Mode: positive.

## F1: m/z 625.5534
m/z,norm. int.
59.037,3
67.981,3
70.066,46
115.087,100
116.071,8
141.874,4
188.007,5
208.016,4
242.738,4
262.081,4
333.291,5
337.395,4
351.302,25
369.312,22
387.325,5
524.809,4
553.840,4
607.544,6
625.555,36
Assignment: [M+H]+ of C37H72N2O5; a weak lead is CCCCCCCCCCCCCCCC(=O)OC(CCCCCCCCCCCCC)CC(=O)NC(CCCN)C(=O)O or something close to it. Class: Carboxylic acids and derivatives. (p = 0.52). tR 18.8 min.
Candidates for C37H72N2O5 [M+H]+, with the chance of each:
0.42 CCCCCCCCCCCCCCCC(=O)OC(CCCCCCCCCCCCC)CC(=O)NC(CCCN)C(=O)O
0.04 CCCCCCCCCCCCCCCC(=O)OC(CCCCCCCC)CCCCCCC(=O)NC(CCCN)C(=O)O
0.54 not listed
Peaks:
70.066 C4H8N+
115.087 C5H11N2O+
116.071 C5H10NO2+
333.291 C21H37N2O+
351.302 C21H39N2O2+
369.312 C21H41N2O3+
607.544 C37H71N2O4+ (loss of H2O)
625.555 precursor

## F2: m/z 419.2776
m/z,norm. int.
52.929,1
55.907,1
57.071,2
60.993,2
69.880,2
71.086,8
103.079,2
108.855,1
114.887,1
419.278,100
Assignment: Best ion formula, uncertain: C23H40NaO5+. This ion alone may not settle the call. tR 16.1 min.

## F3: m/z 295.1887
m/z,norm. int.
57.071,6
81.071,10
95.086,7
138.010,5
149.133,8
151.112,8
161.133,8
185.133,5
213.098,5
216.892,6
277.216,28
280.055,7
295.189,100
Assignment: Best ion formula, uncertain: C15H28NaO4+. This ion alone may not settle the call. (p = 0.83). tR 15.6 min.
Peaks:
57.071 C4H9+
81.071 C6H9+
95.086 C7H11+
149.133 C11H17+
151.112 C10H15O+
161.133 C12H17+
185.133 C14H17+
295.189 precursor

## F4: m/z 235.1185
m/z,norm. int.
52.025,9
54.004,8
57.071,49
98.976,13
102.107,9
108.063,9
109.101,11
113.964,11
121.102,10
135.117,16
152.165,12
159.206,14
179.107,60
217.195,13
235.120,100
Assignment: Formula: undetermined. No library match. tR 15.8 min.

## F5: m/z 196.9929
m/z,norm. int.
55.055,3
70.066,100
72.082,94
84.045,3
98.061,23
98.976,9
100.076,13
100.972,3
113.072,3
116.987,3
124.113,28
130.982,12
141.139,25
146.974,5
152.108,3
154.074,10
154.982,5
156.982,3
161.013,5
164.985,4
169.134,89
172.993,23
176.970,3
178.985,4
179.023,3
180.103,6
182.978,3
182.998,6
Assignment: Formula: undetermined. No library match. tR 21.7 min.

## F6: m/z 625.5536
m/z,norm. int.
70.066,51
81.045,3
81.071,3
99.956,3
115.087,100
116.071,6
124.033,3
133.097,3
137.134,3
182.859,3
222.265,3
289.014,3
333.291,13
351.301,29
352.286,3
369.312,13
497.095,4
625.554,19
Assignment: [M+H]+ of C37H72N2O5; a weak lead is CCCCCCCCCCCCCCCC(=O)OC(CCCCCCCCCCCCC)CC(=O)NC(CCCN)C(=O)O or something close to it. Class: Carboxylic acids and derivatives. (p = 0.52). tR 19.5 min.
Candidates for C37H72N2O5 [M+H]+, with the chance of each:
0.42 CCCCCCCCCCCCCCCC(=O)OC(CCCCCCCCCCCCC)CC(=O)NC(CCCN)C(=O)O
0.04 CCCCCCCCCCCCCCCC(=O)OC(CCCCCCCC)CCCCCCC(=O)NC(CCCN)C(=O)O
0.54 not listed
Peaks:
70.066 C4H8N+
115.087 C5H11N2O+
116.071 C5H10NO2+
333.291 C21H37N2O+
351.301 C21H39N2O2+
369.312 C21H41N2O3+
625.554 precursor

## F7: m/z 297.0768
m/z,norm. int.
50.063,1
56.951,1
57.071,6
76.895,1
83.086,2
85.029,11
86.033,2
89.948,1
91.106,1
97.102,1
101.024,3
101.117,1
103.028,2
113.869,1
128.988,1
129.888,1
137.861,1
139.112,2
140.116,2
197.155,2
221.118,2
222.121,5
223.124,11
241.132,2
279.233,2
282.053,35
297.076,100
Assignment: C17H13O5+; most likely C17H12O5 as [M+H]+. No structure assigned. (p = 0.79). tR 13.3 min.
Peaks:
85.029 C4H5O2+
101.024 C4H5O3+
282.053 C16H10O5+•
297.076 precursor

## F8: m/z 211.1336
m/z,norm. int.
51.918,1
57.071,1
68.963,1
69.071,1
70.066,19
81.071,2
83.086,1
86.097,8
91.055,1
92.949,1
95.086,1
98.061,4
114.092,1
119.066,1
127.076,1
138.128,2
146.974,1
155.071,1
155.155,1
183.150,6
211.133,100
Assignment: Low-mass fragments fit 138.128 C9H16N+, 91.055 C7H7+, 86.097 C5H12N+. Formula: undetermined. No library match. tR 13.9 min.

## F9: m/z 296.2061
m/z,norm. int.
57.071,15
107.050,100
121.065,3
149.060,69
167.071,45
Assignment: Low-mass fragments fit 107.050 C7H7O+. Formula: undetermined. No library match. tR 14.5 min.

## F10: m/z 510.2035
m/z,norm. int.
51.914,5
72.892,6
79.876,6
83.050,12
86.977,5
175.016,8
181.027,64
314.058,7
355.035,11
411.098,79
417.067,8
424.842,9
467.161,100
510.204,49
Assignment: Tentative formulas, best first: C26H34NNaO6P+ 0.10. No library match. tR 13.6 min.

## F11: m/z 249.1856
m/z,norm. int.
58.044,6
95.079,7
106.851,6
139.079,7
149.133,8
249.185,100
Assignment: C16H25O2+; most likely C16H24O2 as [M+H]+. No structure assigned. tR 15.6 min.

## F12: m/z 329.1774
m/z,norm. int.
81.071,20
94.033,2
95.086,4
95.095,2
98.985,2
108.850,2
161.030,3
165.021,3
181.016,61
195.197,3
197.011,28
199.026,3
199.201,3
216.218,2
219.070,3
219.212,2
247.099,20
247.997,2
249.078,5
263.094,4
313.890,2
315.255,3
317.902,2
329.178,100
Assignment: Low-mass fragments fit 95.086 C7H11+, 81.071 C6H9+. Formula: undetermined. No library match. tR 15.8 min.

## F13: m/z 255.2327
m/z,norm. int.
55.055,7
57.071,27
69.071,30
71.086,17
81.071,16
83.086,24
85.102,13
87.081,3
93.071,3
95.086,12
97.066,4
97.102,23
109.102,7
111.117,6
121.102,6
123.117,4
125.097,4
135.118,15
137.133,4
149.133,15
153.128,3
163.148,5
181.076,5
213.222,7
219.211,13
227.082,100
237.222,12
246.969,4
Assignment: Composition C16H31O2+; not identified further. (p = 1.00). tR 15.8 min.
Peaks:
55.055 C4H7+
57.071 C4H9+
69.071 C5H9+
71.086 C5H11+
81.071 C6H9+
83.086 C6H11+
85.102 C6H13+
95.086 C7H11+
97.102 C7H13+
109.102 C8H13+
111.117 C8H15+
121.102 C9H13+
123.117 C9H15+
135.118 C10H15+
137.133 C10H17+
213.222 C14H29O+ (loss of C2H2O)
219.211 C16H27+ (loss of 2 H2O)
237.222 C16H29O+ (loss of H2O)

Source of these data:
Organism or sample type: Pseudomonas fluorescens
Acquired on: Q Exactive
Preparation in this study: Strains cultured, extracted and analyzed by LC-MS/MS on a Q Exactive.
Sample metadata: strain: XD-MeHg-B2
Data set: Tiny Earth JGI strains Batch 1
